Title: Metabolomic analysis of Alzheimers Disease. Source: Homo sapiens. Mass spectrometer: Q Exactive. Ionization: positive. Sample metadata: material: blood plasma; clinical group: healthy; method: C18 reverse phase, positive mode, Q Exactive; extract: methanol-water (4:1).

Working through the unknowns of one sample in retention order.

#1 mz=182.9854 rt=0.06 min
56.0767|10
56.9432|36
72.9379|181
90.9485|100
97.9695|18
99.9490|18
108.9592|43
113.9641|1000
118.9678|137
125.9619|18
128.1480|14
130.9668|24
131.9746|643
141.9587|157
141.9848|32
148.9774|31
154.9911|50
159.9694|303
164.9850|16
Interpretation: Reads as inorganic or metal-containing ion. (p = 0.80)

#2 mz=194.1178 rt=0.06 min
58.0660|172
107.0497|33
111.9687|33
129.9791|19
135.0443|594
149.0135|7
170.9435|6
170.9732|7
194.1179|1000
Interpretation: Tentatively (4-carboxyphenyl)methyl-trimethylazanium, C[N+](C)(C)Cc1ccc(C(=O)O)cc1 (C11H16NO2, [M]+). (p = 0.58).
Peak formulas, by exact mass: m/z 194.1179 precursor; m/z 135.0443 C8H7O2+ (C3H9N lost); m/z 107.0497 C7H7O+ (C4H9NO lost); m/z 58.0660 C3H8N+
Candidates for C11H16NO2 [M]+, with the chance of each: (4-carboxyphenyl)methyl-trimethylazanium, C[N+](C)(C)Cc1ccc(C(=O)O)cc1 (58%); (3-carboxyphenyl)methyl-trimethylazanium, C[N+](C)(C)Cc1cccc(C(=O)O)c1 (6%); other (36%)

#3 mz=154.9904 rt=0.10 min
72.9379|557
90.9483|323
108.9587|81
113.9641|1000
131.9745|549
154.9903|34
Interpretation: Reads as inorganic or metal-containing ion. (p = 0.80)

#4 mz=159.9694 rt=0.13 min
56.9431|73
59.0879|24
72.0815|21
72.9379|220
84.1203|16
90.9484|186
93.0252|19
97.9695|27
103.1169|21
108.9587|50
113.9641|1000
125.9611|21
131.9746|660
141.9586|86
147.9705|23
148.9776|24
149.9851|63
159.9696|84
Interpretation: Reads as inorganic or metal-containing ion. (p = 0.80)

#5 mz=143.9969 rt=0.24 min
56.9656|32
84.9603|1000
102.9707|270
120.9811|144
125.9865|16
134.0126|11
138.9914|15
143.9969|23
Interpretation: Likely calcium adduct ion: CaC4H5N2Na+. (p = 0.80)

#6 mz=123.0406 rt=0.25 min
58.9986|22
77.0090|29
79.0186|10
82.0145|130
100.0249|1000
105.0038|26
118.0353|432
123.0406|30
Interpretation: Likely magnesium adduct ion: MgC4H7N2O+. (p = 0.89)

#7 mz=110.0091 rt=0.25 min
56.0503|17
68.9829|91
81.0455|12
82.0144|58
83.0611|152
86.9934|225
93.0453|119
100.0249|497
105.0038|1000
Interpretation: Likely magnesium adduct ion: MgC3H4NO2+. (p = 0.80)

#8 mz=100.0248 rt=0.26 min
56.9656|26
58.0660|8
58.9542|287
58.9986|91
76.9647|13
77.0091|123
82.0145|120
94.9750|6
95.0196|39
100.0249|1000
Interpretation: Likely magnesium adduct ion: MgC2H6NO2+. (p = 0.74)

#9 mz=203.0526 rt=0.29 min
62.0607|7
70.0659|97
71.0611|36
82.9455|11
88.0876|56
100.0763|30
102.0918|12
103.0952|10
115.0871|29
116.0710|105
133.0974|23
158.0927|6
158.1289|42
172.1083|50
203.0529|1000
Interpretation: No formula scored well. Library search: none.

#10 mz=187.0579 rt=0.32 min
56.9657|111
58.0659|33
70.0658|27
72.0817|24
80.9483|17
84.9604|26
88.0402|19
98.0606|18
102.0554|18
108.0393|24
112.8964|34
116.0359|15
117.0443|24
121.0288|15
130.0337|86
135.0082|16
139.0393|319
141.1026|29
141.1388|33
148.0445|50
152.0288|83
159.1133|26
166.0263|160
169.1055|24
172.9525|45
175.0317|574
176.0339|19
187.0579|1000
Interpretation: Tentative composition C6H12NaO5+. This spectrum alone may not be enough to confirm it.

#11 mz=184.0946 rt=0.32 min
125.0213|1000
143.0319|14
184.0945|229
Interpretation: The ion is C7H15NNaO3+. (p = 0.93).
Peak formulas, by exact mass: m/z 184.0945 precursor; m/z 125.0213 C4H6NaO3+ (C3H9N lost)
Candidates for C7H16NO3 [M+Na]+, with the chance of each: Carnitine, C[N+](C)(C)CC(O)CC(=O)O (24%); other (76%)

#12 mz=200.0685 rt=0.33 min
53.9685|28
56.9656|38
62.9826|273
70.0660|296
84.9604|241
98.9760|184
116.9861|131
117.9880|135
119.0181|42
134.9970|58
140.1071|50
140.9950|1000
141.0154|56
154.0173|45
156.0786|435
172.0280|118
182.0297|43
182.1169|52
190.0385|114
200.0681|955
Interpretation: Likely formula C7H15NO3 ([M+K]+, ion C7H15KNO3+). This ion alone may not settle the call. (p = 0.85).
Peak formulas, by exact mass: m/z 200.0681 precursor; m/z 156.0786 C6H15KNO+ (CO2 lost); m/z 140.9950 C4H6KO3+ (C3H9N lost); m/z 70.0660 C4H8N+

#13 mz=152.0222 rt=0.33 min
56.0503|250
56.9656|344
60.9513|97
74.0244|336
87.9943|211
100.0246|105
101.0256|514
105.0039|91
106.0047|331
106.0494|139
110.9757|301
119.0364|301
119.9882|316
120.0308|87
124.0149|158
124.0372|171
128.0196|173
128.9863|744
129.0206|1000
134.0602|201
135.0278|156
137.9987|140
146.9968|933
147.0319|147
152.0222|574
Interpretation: By mass alone: 74.0244 C2H4NO2+. No formula scored well. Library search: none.

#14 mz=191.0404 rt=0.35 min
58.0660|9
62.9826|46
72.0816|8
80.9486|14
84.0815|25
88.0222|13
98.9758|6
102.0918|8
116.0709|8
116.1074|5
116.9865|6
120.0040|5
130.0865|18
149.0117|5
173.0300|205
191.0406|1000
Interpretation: Precursor loses H2O to 173.0300. No formula scored well. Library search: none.

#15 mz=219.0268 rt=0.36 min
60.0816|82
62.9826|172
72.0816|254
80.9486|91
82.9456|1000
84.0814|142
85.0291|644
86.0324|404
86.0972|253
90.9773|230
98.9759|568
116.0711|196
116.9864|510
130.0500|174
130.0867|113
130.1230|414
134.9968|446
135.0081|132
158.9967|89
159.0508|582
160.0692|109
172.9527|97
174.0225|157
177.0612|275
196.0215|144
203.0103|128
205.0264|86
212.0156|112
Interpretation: By mass alone: 130.0500 C5H8NO3+, 85.0291 C4H5O2+. Often a marker: 85.0291 (the acylcarnitine marker); isomers are possible. No formula scored well. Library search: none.

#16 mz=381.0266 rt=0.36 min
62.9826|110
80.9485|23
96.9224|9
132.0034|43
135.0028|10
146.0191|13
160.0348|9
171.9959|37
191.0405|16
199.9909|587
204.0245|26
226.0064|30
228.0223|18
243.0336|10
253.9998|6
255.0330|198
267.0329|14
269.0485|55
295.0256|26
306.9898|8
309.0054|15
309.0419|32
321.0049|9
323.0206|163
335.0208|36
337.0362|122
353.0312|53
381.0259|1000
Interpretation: Tentative composition C14H10ClF4N2O4+.

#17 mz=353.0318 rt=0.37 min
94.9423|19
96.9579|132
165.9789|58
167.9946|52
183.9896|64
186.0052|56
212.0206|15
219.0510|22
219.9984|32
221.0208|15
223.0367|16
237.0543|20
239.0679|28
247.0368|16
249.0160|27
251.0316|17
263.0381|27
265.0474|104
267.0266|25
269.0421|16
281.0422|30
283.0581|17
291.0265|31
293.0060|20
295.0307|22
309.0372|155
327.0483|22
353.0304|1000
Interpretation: Likely calcium adduct ion: CaC13H12N3O5Na+. (p = 0.70)

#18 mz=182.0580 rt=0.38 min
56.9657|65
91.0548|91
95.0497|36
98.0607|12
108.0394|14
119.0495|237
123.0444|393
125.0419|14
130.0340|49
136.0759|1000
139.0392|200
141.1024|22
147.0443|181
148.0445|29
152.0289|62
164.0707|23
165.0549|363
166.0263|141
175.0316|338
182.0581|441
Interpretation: Tentative composition C7H13KNO2+. This ion alone may not settle the call.

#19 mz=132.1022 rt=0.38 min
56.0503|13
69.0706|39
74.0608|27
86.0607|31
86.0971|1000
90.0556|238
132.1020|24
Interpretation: Tentatively Leucine, CC(C)CC(N)C(=O)O or a related isomer (C6H13NO2, [M+H]+). Class: Carboxylic acids and derivatives. (p = 0.56).
Peak formulas, by exact mass: m/z 132.1020 precursor; m/z 90.0556 C3H8NO2+ (C3H6 lost); m/z 86.0971 C5H12N+ (CH2O2 lost)
Candidates for C6H13NO2 [M+H]+, with the chance of each: Leucine, CC(C)CC(N)C(=O)O (56%); Isoleucine, CCC(C)C(N)C(=O)O (6%); other (38%)
